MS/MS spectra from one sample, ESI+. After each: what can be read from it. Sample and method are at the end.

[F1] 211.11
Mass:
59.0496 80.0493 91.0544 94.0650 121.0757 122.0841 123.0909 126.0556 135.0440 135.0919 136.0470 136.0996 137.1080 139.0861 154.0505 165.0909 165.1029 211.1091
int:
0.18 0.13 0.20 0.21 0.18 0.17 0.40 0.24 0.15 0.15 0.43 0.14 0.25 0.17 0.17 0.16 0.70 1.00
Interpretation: Fragments with one fitting formula: 135.0919 C8H11N2+, 91.0544 C7H7+, 59.0496 C3H7O+. Commonly read as 91.0544 (benzyl or tropylium), though other structures fit. Retention time: 275 s.

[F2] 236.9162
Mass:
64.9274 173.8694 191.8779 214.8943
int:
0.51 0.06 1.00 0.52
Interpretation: Reads as inorganic or metal-containing ion. (p = 0.80). Retention time: 255 s.

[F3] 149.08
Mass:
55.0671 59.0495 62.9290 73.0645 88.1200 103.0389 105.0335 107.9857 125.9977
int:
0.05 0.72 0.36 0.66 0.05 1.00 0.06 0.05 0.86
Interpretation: Fragments with one fitting formula: 103.0389 C4H7O3+, 73.0645 C4H9O+, 59.0495 C3H7O+. Retention time: 326 s.

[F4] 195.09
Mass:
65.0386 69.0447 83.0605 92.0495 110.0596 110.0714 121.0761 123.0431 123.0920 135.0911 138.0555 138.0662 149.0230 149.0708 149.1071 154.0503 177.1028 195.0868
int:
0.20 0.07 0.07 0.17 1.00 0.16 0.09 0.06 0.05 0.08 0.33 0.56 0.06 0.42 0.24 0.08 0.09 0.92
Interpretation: Fragments with one fitting formula: 154.0503 C7H8NO3+, 138.0555 C7H8NO2+, 121.0761 C7H9N2+, 92.0495 C6H6N+, 69.0447 C3H5N2+, 65.0386 C5H5+. Retention time: 273 s.

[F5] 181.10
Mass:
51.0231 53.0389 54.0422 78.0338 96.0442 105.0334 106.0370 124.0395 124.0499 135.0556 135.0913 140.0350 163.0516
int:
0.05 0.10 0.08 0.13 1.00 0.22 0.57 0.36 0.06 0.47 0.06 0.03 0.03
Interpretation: Fragments with one fitting formula: 53.0389 C4H5+. Retention time: 296 s.

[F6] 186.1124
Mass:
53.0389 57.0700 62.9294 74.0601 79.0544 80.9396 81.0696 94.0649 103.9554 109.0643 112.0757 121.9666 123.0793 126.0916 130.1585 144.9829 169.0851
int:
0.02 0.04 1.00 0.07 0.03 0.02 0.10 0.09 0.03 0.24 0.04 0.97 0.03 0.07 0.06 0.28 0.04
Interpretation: Fragments with one fitting formula: 126.0916 C7H12NO+, 109.0643 C7H9O+, 94.0649 C6H8N+, 81.0696 C6H9+, 74.0601 C3H8NO+. Retention time: 237 s.

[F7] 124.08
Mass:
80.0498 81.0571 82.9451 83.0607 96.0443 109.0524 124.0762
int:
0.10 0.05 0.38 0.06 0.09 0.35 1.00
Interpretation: No confident match or formula. Retention time: 257 s.

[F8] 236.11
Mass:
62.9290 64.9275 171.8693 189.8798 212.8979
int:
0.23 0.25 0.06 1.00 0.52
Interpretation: Reads as inorganic or metal-containing ion. (p = 0.80). Retention time: 226 s.

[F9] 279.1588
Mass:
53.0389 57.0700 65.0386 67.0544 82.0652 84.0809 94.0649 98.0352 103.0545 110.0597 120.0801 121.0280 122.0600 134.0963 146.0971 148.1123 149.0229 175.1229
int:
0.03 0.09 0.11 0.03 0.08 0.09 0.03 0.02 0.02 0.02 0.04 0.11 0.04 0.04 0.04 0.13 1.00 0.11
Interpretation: Fragments with one fitting formula: 149.0229 C8H5O3+, 148.1123 C10H14N+, 121.0280 C7H5O2+, 84.0809 C5H10N+, 82.0652 C5H8N+, 65.0386 C5H5+, 57.0700 C4H9+. Commonly read as 149.0229 (phthalate), though other structures fit. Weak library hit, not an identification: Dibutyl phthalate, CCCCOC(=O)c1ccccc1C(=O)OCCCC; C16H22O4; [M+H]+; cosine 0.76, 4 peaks. Retention time: 297 s.

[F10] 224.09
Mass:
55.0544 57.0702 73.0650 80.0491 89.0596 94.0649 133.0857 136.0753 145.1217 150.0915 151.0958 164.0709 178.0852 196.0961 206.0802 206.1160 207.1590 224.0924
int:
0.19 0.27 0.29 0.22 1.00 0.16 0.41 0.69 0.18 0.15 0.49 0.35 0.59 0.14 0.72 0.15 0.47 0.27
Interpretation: Fragments with one fitting formula: 150.0915 C9H12NO+, 136.0753 C8H10NO+, 133.0857 C6H13O3+, 94.0649 C6H8N+, 89.0596 C4H9O2+, 80.0491 C5H6N+, 73.0650 C4H9O+, 57.0702 C4H9+, 55.0544 C4H7+. Commonly read as 136.0753 (tyrosine immonium), 133.0857 (polyethylene glycol unit), 89.0596 (polyethylene glycol unit), though other structures fit. Retention time: 273 s.

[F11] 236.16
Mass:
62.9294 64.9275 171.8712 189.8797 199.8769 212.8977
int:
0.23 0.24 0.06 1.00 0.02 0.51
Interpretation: Reads as inorganic or metal-containing ion. (p = 0.80). Retention time: 103 s.

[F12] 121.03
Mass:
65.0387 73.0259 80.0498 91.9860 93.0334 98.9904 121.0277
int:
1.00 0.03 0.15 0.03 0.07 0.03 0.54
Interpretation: Fragments with one fitting formula: 93.0334 C6H5O+, 65.0387 C5H5+. Retention time: 297 s.

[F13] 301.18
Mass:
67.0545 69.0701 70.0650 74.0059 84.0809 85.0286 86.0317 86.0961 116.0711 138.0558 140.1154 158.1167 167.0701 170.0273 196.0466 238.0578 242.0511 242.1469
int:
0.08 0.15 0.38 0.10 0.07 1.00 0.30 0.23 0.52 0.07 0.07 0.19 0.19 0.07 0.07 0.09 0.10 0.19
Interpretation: Fragments with one fitting formula: 86.0961 C5H12N+, 85.0286 C4H5O2+, 84.0809 C5H10N+, 70.0650 C4H8N+, 69.0701 C5H9+, 67.0545 C5H7+. Commonly read as 86.0961 (leucine or isoleucine immonium), 70.0650 (proline immonium), though other structures fit. Retention time: 276 s.

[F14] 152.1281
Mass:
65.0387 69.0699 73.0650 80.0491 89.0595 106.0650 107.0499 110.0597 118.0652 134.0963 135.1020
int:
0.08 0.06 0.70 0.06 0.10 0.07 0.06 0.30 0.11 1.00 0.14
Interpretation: Not annotated. Retention time: 267 s.

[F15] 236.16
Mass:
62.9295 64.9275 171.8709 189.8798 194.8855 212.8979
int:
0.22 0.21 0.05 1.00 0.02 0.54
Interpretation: Reads as inorganic or metal-containing ion. (p = 0.80). Retention time: 343 s.

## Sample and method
Source: Homo sapiens
Instrument: Q Exactive
Method: pHILIC, Q Exactive, positive mode MS/MS
Smoking: NonSmoker
Extract: chloroform/methanol/water (1:3:1)
Clinical group: resistant hypertension patients
Material: urine
Study: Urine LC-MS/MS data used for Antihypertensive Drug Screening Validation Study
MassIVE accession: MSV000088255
